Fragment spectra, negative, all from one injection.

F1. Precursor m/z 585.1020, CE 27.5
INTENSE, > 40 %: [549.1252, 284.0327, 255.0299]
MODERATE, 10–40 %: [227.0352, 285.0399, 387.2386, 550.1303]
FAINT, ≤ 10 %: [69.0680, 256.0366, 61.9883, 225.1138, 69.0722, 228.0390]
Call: Tentatively O=c1c(OC2OC(CO)C(O)C2OC2OCC(O)C(O)C2O)c(-c2ccc(O)cc2)oc2cc(O)cc(O)c12 or a related isomer (C25H26O14, [M+Cl]-). Likely class: Flavonoids. (p = 0.51).
Peaks:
  549.1252 C25H25O14- loss of HCl
  284.0327 C15H8O6-•
  227.0352 C13H7O4-
  225.1138 C12H17O4-
Ranked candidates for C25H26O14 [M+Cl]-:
  O=c1c(OC2OC(CO)C(O)C2OC2OCC(O)C(O)C2O)c(-c2ccc(O)cc2)oc2cc(O)cc(O)c12: 34%
  O=c1c(OC2OCC(O)C(O)C2OC2OCC(O)C(O)C2O)c(-c2ccc(O)cc2)oc2cc(O)cc(O)c12: 5%
  O=c1c(OC2OCC(O)C(O)C2OC2OCC(O)(CO)C2O)c(-c2ccc(O)cc2)oc2cc(O)cc(O)c12 (in silico): 3%
  none of these: 58%

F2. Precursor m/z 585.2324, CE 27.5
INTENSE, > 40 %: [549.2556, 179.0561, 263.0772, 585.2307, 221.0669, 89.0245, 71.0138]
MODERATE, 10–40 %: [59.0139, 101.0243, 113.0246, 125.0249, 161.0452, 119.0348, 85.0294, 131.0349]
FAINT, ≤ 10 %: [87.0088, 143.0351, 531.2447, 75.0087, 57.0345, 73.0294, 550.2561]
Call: Neutral losses: HCl to 549.2556. By mass alone: 143.0351 C6H7O4-, 125.0249 C6H5O3-, 113.0246 C5H5O3-, 101.0243 C4H5O3-, 89.0245 C3H5O3-, 87.0088 C3H3O3-, 85.0294 C4H5O2-, 75.0087 C2H3O3-, 73.0294 C3H5O2-, 71.0138 C3H3O2-, 59.0139 C2H3O2-, 57.0345 C3H5O-. Commonly read as 113.0246 (hexuronic acid or hexose fragment), 89.0245 (lactate), though other structures fit. Ranked ion formulas (unconfirmed): C25H42ClO13-, score 0.09. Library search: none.

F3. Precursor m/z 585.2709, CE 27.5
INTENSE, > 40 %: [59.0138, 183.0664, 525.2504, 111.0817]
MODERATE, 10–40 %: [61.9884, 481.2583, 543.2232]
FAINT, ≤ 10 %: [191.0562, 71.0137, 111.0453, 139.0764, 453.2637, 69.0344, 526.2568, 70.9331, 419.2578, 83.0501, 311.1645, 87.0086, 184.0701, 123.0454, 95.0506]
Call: Best ion formula, uncertain: C32H41O10-. (p = 0.74).
Peaks:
  543.2232 C29H35O10- loss of C3H6
  525.2504 C30H37O8- loss of C2H4O2
  191.0562 C7H11O6-
  183.0664 C9H11O4-
  139.0764 C8H11O2-
  111.0817 C7H11O-
  111.0453 C6H7O2-
  87.0086 C3H3O3-
  83.0501 C5H7O-
  71.0137 C3H3O2-
  69.0344 C4H5O-
  59.0138 C2H3O2-

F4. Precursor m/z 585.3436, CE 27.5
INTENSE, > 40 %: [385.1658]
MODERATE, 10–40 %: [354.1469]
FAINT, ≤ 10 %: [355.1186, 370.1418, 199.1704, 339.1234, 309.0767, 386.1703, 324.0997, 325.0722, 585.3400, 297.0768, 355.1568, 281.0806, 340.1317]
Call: Ion C34H49O8-, likely [M-H]- of C34H50O8; structure open. (p = 0.72).
Peaks:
  585.3400 C34H49O8- (precursor)
  385.1658 C22H25O6-
  355.1186 C20H19O6-
  354.1469 C21H22O5-•
  339.1234 C20H19O5-
  309.0767 C18H13O5-
  199.1704 C12H23O2-
Ranked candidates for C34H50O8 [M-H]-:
  CCCCCC(O)CC(=O)CCc1cc(OC)c(O)c(-c2cc(CCC(=O)CC(O)CCCCC)cc(OC)c2O)c1: 35%
  CCCCCC(O)CC(=O)CCc1cc(OC)c(O)cc1-c1cc(O)c(OC)cc1CCC(=O)CC(O)CCCCC: 5%
  none of these: 60%

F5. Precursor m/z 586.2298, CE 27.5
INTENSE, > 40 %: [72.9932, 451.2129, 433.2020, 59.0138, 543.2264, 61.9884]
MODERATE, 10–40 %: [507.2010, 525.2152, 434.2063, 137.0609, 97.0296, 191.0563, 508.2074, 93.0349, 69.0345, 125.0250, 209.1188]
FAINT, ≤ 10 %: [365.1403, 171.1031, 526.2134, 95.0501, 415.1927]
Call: Best ion formula, uncertain: C30H36NO11-. (p = 0.58).
Peaks:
  525.2152 C29H33O9- loss of CH3NO2
  451.2129 C27H31O6-
  433.2020 C27H29O5-
  415.1927 C27H27O4-
  365.1403 C22H21O5-
  209.1188 C12H17O3-
  191.0563 C7H11O6-
  171.1031 C9H15O3-
  137.0609 C8H9O2-
  125.0250 C6H5O3-
  97.0296 C5H5O2-
  95.0501 C6H7O-
  93.0349 C6H5O-
  72.9932 C2HO3-
  69.0345 C4H5O-
  59.0138 C2H3O2-

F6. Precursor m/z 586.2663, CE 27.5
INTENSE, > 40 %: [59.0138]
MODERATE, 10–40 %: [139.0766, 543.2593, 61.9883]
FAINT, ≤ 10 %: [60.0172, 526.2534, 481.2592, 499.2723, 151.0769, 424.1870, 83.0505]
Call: Best ion formula, uncertain: C31H40NO10-. (p = 0.75).
Peaks:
  543.2593 C30H39O9- loss of HNCO
  139.0766 C8H11O2-
  59.0138 C2H3O2-

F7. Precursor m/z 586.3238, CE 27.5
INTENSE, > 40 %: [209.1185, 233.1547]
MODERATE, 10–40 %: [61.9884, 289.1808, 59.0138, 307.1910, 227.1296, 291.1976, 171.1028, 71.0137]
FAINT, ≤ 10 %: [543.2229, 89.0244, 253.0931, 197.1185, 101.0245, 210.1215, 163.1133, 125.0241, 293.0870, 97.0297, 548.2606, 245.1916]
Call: By mass alone: 171.1028 C9H15O3-, 163.1133 C11H15O-, 101.0245 C4H5O3-, 89.0244 C3H5O3-, 71.0137 C3H3O2-, 59.0138 C2H3O2-. Formula: undetermined. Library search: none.

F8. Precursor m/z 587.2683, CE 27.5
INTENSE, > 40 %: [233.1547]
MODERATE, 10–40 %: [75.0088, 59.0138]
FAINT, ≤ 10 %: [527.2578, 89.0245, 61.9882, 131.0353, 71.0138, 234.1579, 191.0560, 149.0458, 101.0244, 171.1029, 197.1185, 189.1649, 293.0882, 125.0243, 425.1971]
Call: Ion C28H43O13-, likely [M+CH3COO]- of C26H40O11; structure open. (p = 0.89).
Peaks:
  233.1547 C15H21O2-
  191.0560 C7H11O6-
  171.1029 C9H15O3-
  149.0458 C5H9O5-
  131.0353 C5H7O4-
  101.0244 C4H5O3-
  89.0245 C3H5O3-
  75.0088 C2H3O3-
  71.0138 C3H3O2-
  59.0138 C2H3O2-

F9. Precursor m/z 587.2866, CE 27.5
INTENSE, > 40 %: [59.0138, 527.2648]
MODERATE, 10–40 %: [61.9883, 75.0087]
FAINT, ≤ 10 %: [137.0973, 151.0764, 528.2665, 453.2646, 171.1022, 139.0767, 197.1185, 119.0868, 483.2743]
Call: Best ion formula, uncertain: C32H43O10-. (p = 0.80).
Peaks:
  527.2648 C30H39O8- loss of C2H4O2
  151.0764 C9H11O2-
  137.0973 C9H13O-
  75.0087 C2H3O3-
  59.0138 C2H3O2-

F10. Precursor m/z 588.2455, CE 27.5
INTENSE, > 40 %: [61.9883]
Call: Ranked ion formulas (unconfirmed): C30H38NO11-, score 0.77. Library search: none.

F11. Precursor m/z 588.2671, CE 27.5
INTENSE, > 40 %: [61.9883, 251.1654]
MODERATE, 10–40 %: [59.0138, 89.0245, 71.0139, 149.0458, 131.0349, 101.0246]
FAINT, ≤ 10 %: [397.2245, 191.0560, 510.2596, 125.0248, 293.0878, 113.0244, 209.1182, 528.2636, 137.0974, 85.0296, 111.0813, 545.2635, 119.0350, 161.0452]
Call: Ranked ion formulas (unconfirmed): C27H42NO13-, score 0.87. Assuming C27H42NO13-: fragments: 397.2245 C21H33O7-, 293.0878 C11H17O9-, 251.1654 C15H23O3-, 209.1182 C12H17O3-, 191.0560 C7H11O6-, 149.0458 C5H9O5-, 137.0974 C9H13O-, 131.0349 C5H7O4-, 125.0248 C6H5O3-, 113.0244 C5H5O3-, 101.0246 C4H5O3-, 89.0245 C3H5O3-, 71.0139 C3H3O2-, 59.0138 C2H3O2-. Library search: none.

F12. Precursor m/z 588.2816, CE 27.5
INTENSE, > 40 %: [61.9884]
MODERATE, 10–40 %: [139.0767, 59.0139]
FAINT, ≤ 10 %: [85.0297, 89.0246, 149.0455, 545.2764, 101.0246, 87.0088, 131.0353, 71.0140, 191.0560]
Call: Best ion formula, uncertain: C31H42NO10-. (p = 0.75).
Peaks:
  545.2764 C30H41O9- loss of HNCO
  149.0455 C5H9O5-
  139.0767 C8H11O2-
  101.0246 C4H5O3-
  89.0246 C3H5O3-
  85.0297 C4H5O2-
  59.0139 C2H3O2-

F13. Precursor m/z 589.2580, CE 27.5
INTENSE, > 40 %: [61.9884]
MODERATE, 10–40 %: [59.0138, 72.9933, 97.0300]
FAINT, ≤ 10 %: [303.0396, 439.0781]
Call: By mass alone: 97.0300 C5H5O2-, 72.9933 C2HO3-, 59.0138 C2H3O2-. Formula: undetermined. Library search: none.

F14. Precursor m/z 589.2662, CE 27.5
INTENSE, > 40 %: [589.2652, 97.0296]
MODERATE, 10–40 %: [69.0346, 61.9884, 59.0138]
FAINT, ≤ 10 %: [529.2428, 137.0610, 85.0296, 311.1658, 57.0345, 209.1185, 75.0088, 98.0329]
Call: Best ion formula, uncertain: C31H41O11-. (p = 0.85).
Peaks:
  589.2652 C31H41O11- (precursor)
  137.0610 C8H9O2-
  97.0296 C5H5O2-
  69.0346 C4H5O-
  59.0138 C2H3O2-

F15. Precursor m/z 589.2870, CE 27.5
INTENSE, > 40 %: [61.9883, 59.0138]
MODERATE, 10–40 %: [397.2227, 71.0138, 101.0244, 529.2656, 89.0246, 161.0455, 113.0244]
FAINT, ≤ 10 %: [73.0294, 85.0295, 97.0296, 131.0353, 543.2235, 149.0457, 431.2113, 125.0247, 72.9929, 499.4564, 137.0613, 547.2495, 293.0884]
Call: Composition C28H45O13-; not identified further. (p = 0.99).
Peaks:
  529.2656 C26H41O11- loss of C2H4O2
  397.2227 C21H33O7-
  161.0455 C6H9O5-
  149.0457 C5H9O5-
  131.0353 C5H7O4-
  113.0244 C5H5O3-
  101.0244 C4H5O3-
  97.0296 C5H5O2-
  89.0246 C3H5O3-
  85.0295 C4H5O2-
  73.0294 C3H5O2-
  71.0138 C3H3O2-
  59.0138 C2H3O2-

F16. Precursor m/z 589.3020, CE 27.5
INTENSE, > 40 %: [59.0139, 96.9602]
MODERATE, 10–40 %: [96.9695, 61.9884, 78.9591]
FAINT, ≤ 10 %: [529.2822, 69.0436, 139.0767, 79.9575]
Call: Composition C32H45O10-; not identified further. Some main peaks are unassigned, so the spectrum may be mixed.

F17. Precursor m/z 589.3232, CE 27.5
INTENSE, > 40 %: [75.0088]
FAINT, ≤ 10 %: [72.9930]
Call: Best ion formula, uncertain: C29H49O12-. (p = 0.65).
Peaks:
  75.0088 C2H3O3-

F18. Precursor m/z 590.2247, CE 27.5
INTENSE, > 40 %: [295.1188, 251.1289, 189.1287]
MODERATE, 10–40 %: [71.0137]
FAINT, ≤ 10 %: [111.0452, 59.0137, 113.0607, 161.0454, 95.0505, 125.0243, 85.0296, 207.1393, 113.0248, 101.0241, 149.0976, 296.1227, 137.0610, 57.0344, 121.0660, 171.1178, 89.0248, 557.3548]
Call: Best ion formula, uncertain: C29H36NO12-. (p = 0.51).
Peaks:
  295.1188 C15H19O6-
  251.1289 C14H19O4-
  207.1393 C13H19O2-
  189.1287 C13H17O-
  171.1178 C13H15-
  161.0454 C6H9O5-
  149.0976 C10H13O-
  137.0610 C8H9O2-
  125.0243 C6H5O3-
  121.0660 C8H9O-
  113.0607 C6H9O2-
  113.0248 C5H5O3-
  111.0452 C6H7O2-
  101.0241 C4H5O3-
  95.0505 C6H7O-
  89.0248 C3H5O3-
  85.0296 C4H5O2-
  71.0137 C3H3O2-
  59.0137 C2H3O2-
  57.0344 C3H5O-

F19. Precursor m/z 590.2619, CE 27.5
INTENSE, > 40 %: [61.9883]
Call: Best ion formula, uncertain: C31H36N5O7-. (p = 0.60).

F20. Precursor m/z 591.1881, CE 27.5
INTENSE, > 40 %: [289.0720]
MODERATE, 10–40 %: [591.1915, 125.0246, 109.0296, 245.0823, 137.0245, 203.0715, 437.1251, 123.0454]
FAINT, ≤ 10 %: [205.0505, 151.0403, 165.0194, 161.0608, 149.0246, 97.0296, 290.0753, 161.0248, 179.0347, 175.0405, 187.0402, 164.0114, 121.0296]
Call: Ranked ion formulas (unconfirmed): C32H31O11-, score 0.82; C33H27N4O7-, score 0.08. If right, neutral C32H32O11, [M-H]-. Assuming C32H31O11-: peaks explained: 437.1251 C24H21O8-, 289.0720 C15H13O6-, 245.0823 C14H13O4-, 205.0505 C11H9O4-, 203.0715 C12H11O3-, 187.0402 C11H7O3-, 179.0347 C9H7O4-, 175.0405 C10H7O3-, 165.0194 C8H5O4-, 161.0608 C10H9O2-, 161.0248 C9H5O3-, 151.0403 C8H7O3-, 149.0246 C8H5O3-, 137.0245 C7H5O3-, 125.0246 C6H5O3-, 123.0454 C7H7O2-, 121.0296 C7H5O2-, 109.0296 C6H5O2-, 97.0296 C5H5O2-. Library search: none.

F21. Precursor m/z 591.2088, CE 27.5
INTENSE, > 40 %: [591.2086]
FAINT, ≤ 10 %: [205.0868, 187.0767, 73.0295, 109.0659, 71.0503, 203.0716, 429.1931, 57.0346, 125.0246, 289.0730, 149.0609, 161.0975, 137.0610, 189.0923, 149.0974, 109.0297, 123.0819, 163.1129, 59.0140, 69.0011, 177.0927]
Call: Best ion formula, uncertain: C29H35O13-. (p = 0.84).
Peaks:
  591.2086 C29H35O13- (precursor)
  429.1931 C24H29O7-
  289.0730 C15H13O6-
  205.0868 C12H13O3-
  203.0716 C12H11O3-
  189.0923 C12H13O2-
  187.0767 C12H11O2-
  177.0927 C11H13O2-
  163.1129 C11H15O-
  161.0975 C11H13O-
  149.0974 C10H13O-
  149.0609 C9H9O2-
  137.0610 C8H9O2-
  125.0246 C6H5O3-
  123.0819 C8H11O-
  109.0659 C7H9O-
  109.0297 C6H5O2-
  73.0295 C3H5O2-
  71.0503 C4H7O-
  59.0140 C2H3O2-
  57.0346 C3H5O-

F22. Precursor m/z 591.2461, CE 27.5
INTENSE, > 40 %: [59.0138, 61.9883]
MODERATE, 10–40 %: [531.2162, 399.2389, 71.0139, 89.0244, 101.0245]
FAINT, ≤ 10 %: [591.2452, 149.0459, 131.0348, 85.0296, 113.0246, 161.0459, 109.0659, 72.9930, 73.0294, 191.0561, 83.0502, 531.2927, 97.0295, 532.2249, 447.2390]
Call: By mass alone: 149.0459 C5H9O5-, 101.0245 C4H5O3-, 89.0244 C3H5O3-, 85.0296 C4H5O2-, 71.0139 C3H3O2-, 59.0138 C2H3O2-. Ranked ion formulas (unconfirmed): C31H35N4O8-, score 0.18. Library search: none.

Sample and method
Source given for the study: Schisandra chinensis
Acquired on: Q Exactive
Dataset: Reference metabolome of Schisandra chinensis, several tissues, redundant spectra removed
